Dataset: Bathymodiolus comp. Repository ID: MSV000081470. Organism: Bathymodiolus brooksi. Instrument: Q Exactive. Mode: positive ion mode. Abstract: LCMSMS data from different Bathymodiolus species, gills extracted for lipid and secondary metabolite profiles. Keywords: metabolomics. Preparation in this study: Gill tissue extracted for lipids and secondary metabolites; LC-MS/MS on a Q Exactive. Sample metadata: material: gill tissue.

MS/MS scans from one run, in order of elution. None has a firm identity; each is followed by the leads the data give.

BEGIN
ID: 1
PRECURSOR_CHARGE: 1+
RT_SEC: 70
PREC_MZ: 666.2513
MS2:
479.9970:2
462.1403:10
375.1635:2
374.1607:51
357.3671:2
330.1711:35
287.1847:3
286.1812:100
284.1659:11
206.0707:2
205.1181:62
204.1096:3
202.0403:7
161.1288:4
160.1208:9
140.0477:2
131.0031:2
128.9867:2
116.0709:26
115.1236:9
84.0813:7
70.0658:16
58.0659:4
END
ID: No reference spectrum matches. No confident formula. By mass alone: 116.0709 C5H10NO2+, 115.1236 C6H15N2+, 84.0813 C5H10N+, 70.0658 C4H8N+.

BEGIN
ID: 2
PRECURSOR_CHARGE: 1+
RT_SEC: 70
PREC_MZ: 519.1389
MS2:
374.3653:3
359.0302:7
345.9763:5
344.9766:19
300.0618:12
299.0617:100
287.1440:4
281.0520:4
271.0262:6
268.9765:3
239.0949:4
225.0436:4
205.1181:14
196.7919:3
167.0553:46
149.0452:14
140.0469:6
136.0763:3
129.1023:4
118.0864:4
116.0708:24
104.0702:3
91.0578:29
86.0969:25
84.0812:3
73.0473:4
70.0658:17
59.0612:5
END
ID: Likely siloxane background ion.

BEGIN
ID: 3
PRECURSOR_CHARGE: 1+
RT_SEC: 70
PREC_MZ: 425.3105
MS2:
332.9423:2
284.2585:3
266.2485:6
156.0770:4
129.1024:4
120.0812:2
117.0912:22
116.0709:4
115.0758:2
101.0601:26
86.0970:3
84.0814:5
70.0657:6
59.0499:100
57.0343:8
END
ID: Fragment formulas: 117.0912 C6H13O2+, 101.0601 C5H9O2+, 59.0499 C3H7O+, 57.0343 C3H5O+. [M+H]+ of C21H44O8, probably PPG (7), CC(O)COC(C)COC(C)COC(C)COC(C)COC(C)COC(C)CO. Class: Organooxygen compounds.
Chance of each structure for C21H44O8 [M+H]+: PPG (7), CC(O)COC(C)COC(C)COC(C)COC(C)COC(C)COC(C)CO (71%); something else (29%)

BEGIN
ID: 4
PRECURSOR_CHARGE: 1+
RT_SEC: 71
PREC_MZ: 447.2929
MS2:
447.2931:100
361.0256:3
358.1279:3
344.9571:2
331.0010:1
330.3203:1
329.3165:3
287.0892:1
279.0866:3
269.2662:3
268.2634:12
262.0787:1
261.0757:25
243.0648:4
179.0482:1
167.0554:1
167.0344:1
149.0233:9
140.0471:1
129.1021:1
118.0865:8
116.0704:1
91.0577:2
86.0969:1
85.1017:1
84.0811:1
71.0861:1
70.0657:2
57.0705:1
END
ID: Tentative composition C21H44NaO8+. This ion alone may not settle the call.

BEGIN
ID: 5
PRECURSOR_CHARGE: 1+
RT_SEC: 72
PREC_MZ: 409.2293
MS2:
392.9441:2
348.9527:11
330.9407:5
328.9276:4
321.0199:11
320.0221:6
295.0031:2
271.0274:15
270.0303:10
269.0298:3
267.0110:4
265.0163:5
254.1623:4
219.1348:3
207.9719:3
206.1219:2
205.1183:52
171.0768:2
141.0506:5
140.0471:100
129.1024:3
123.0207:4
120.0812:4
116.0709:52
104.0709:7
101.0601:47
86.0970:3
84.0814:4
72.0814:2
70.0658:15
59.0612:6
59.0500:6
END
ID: The ion at 205.1183 would be the monomer if this is a proton-bound dimer. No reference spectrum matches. No confident formula. By mass alone: 116.0709 C5H10NO2+, 104.0709 C4H10NO2+, 101.0601 C5H9O2+, 70.0658 C4H8N+.

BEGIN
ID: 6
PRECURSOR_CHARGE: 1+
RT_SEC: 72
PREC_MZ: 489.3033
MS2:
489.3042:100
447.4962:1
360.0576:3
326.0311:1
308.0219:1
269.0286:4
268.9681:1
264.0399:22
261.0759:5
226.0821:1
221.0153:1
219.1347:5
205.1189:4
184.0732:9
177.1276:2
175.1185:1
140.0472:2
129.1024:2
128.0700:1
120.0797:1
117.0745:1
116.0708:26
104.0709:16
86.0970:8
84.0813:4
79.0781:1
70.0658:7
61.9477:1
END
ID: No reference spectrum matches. No confident formula. By mass alone: 116.0708 C5H10NO2+, 104.0709 C4H10NO2+, 86.0970 C5H12N+, 84.0813 C5H10N+, 70.0658 C4H8N+.

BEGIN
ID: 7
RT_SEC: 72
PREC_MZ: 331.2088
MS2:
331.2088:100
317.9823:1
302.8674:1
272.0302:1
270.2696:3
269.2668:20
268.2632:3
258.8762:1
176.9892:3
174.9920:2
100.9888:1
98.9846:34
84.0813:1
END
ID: [M+Na]+ of C15H32O6; a weak lead is PPG (5), CC(O)COC(C)COC(C)COC(C)COC(C)CO or something close to it. This ion alone may not settle the call.

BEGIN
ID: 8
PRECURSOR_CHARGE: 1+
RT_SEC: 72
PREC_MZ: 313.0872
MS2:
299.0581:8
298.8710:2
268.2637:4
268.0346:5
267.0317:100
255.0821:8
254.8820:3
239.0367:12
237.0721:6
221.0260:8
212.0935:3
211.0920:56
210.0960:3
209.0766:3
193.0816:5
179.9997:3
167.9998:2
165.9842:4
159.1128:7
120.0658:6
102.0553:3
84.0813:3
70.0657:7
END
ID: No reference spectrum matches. No confident formula. By mass alone: 120.0658 C4H10NO3+, 70.0657 C4H8N+.
